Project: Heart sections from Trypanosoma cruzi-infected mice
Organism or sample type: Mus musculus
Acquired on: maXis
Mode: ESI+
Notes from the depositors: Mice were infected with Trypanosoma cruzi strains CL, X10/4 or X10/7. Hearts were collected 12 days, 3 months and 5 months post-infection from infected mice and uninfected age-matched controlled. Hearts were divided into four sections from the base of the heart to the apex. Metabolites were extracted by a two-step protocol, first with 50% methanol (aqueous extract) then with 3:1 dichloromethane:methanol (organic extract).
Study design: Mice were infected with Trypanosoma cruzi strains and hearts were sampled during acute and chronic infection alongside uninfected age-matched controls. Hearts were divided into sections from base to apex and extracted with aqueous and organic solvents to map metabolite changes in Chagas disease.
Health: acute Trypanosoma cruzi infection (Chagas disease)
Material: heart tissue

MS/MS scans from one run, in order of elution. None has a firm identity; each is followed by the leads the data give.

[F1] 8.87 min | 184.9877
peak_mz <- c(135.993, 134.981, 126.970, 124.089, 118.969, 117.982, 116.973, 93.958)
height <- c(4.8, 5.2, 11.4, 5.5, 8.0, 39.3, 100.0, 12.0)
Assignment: Reads as inorganic or metal-containing ion.

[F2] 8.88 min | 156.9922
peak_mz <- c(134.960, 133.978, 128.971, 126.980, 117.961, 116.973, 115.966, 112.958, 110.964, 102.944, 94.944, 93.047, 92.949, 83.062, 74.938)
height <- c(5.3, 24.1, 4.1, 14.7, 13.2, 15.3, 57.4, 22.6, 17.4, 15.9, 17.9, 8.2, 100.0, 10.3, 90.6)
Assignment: Reads as inorganic or metal-containing ion.

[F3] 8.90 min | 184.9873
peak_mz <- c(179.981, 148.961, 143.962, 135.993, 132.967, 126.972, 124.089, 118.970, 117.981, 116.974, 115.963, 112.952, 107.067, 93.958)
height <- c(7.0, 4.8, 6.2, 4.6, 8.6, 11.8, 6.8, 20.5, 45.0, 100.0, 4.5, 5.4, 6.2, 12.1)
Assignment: Reads as inorganic or metal-containing ion.

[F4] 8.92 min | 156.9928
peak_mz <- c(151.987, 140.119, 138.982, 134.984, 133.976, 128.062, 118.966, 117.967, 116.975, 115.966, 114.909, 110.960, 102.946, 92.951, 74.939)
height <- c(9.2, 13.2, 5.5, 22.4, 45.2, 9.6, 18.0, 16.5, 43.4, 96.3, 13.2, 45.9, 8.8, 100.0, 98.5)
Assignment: Reads as inorganic or metal-containing ion.

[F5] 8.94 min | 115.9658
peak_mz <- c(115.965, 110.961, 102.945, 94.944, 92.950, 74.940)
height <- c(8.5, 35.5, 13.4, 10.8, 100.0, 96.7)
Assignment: Reads as inorganic or metal-containing ion.

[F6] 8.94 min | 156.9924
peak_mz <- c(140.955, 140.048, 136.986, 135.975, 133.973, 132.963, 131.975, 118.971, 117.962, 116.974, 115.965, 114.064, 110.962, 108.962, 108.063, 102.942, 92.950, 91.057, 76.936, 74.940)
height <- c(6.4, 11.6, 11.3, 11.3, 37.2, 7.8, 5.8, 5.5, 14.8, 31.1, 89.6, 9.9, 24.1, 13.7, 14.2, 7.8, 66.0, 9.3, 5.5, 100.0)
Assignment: Reads as inorganic or metal-containing ion.

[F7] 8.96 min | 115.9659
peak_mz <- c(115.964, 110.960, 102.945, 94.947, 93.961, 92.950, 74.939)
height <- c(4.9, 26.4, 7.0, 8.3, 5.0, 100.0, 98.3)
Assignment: Reads as inorganic or metal-containing ion.

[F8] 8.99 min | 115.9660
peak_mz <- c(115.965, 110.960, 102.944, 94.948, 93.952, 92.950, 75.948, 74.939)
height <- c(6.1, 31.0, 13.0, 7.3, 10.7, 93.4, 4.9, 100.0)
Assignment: Reads as inorganic or metal-containing ion.

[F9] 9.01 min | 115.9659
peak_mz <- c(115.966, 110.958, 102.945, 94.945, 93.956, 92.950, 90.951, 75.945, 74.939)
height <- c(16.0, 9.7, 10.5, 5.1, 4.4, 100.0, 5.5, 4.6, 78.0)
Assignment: Reads as inorganic or metal-containing ion.

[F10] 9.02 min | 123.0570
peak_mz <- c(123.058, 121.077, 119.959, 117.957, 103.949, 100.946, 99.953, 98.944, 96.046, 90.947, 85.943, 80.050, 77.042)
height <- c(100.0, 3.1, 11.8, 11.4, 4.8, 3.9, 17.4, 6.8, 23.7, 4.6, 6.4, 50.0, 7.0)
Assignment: Losses from the precursor: HCN to 96.046. Small ions: 96.046 C5H6NO+, 80.050 C5H6N+.

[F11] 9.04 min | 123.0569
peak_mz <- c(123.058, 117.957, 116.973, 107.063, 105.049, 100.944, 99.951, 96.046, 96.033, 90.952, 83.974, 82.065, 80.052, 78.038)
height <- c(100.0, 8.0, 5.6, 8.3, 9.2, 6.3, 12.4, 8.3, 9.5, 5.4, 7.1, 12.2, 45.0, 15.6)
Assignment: Losses from the precursor: HCN to 96.046, HNCO to 80.052.

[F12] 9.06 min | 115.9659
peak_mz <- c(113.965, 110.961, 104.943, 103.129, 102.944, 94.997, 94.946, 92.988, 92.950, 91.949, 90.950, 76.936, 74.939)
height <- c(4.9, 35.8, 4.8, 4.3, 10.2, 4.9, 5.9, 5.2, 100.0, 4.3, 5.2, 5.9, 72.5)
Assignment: Reads as inorganic or metal-containing ion.

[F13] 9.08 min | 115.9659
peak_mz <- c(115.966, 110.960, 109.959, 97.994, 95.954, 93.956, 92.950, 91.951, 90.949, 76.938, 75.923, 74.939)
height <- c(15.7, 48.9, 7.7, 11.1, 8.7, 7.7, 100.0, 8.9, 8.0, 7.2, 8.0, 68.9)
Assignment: Reads as inorganic or metal-containing ion.

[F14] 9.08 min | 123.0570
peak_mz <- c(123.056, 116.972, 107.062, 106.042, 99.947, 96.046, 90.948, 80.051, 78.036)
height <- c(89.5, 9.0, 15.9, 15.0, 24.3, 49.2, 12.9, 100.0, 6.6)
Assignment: [M+H]+ of C6H6N2O; probably Nicotinamide, NC(=O)c1cccnc1 or a near isomer. Class: Pyridines and derivatives.
Peak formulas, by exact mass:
- m/z 78.036 C5H4N+ loss of CH3NO
- m/z 80.051 C5H6N+ loss of HNCO
- m/z 96.046 C5H6NO+ loss of HCN
- m/z 123.056 precursor
Possible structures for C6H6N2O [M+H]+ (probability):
- 0.43 Nicotinamide, NC(=O)c1cccnc1
- 0.57 none of these

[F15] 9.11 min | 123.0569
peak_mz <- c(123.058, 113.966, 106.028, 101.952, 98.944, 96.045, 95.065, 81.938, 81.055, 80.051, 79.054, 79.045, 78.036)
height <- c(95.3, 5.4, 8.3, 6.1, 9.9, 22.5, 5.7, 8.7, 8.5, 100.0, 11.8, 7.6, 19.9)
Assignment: Losses from the precursor: HNCO to 80.051, CH3NO to 78.036. Small ions: 80.051 C5H6N+, 79.054 C6H7+.
